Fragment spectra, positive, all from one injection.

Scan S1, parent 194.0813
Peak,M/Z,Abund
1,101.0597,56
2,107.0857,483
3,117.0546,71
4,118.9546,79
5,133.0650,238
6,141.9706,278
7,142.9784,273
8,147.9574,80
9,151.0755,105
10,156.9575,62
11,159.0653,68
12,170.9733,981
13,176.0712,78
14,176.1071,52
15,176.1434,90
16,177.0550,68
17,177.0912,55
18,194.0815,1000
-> Best ion formula, uncertain: C10H12NO3+. tR 7.8 min.

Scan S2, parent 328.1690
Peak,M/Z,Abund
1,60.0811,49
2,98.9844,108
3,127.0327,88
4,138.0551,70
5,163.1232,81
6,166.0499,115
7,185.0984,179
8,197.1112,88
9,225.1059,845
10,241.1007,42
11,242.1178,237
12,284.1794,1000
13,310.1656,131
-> Precursor loses CO2 to 284.1794. Fragments with one fitting formula: 163.1232 C10H15N2+, 138.0551 C7H8NO2+. Formula candidates: C15H26N3O3S+ (score 0.49, explains 69%). tR 7.8 min.

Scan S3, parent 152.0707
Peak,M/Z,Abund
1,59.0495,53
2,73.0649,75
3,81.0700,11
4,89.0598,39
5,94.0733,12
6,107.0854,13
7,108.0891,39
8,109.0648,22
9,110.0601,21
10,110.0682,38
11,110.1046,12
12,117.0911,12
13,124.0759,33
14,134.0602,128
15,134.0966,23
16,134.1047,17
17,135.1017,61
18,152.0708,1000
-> Ion C8H10NO2+, likely [M+H]+ of C8H9NO2; structure open. tR 7.9 min.

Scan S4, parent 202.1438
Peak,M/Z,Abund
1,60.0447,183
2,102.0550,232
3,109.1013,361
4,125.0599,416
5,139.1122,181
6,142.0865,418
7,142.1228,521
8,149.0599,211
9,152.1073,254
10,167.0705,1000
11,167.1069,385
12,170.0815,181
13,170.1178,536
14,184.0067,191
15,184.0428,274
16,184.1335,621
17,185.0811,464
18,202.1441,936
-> The ion is C10H20NO3+. Estimated probability 0.96. tR 7.8 min.
Peak formulas, by exact mass: m/z 202.1441 C10H20NO3+ (precursor); m/z 184.1335 C10H18NO2+; m/z 170.1178 C9H16NO2+; m/z 167.1069 C10H15O2+; m/z 152.1073 C9H14NO+; m/z 139.1122 C9H15O+; m/z 125.0599 C7H9O2+; m/z 109.1013 C8H13+

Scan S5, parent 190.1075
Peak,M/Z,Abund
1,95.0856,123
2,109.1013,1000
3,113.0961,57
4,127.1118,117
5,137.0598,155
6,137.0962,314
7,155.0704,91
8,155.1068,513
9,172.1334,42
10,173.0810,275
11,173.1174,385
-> The ion is C8H16NO4+. tR 8.0 min.

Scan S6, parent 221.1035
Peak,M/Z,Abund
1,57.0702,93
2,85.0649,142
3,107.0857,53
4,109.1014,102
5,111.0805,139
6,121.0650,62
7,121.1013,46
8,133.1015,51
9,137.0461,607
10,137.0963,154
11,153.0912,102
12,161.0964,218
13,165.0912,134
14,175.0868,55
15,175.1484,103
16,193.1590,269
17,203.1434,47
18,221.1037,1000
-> Best ion formula, uncertain: C10H13N4O2+. The call may need more than this one scan. Estimated probability 0.69. tR 7.8 min.
Peak formulas, by exact mass: m/z 221.1037 C10H13N4O2+ (precursor); m/z 137.0461 C5H5N4O+; m/z 121.0650 C8H9O+; m/z 111.0805 C7H11O+; m/z 109.1014 C8H13+; m/z 107.0857 C8H11+; m/z 85.0649 C5H9O+; m/z 57.0702 C4H9+

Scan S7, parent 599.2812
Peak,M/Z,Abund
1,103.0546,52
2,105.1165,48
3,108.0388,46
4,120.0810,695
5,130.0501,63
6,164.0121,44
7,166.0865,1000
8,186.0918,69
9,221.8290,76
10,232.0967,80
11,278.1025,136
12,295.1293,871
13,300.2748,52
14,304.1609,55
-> Fragments with one fitting formula: 166.0865 C9H12NO2+, 130.0501 C5H8NO3+, 120.0810 C8H10N+, 103.0546 C8H7+. Possible markers: 120.0810 (phenylalanine immonium). Formula candidates: C28H43N2O12+ (score 0.36, explains 72%). tR 8.0 min.

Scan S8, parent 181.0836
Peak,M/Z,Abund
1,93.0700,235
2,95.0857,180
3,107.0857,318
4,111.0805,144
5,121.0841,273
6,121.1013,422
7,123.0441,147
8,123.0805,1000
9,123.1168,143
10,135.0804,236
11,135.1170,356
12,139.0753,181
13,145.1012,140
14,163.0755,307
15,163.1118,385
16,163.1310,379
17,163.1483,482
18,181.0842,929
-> Best ion formula, uncertain: C8H14NaO3+. tR 8.0 min.

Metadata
Listed for the study as a whole: Synechococcus, environmental samples
MS platform: Q Exactive HF
Preparation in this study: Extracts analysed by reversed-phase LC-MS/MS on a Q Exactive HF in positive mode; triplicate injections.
Material: algae extract
Method: positive mode LC-MS/MS, Q Exactive HF
Dataset: DOM Interlab-LCMS 2021 - Lab24
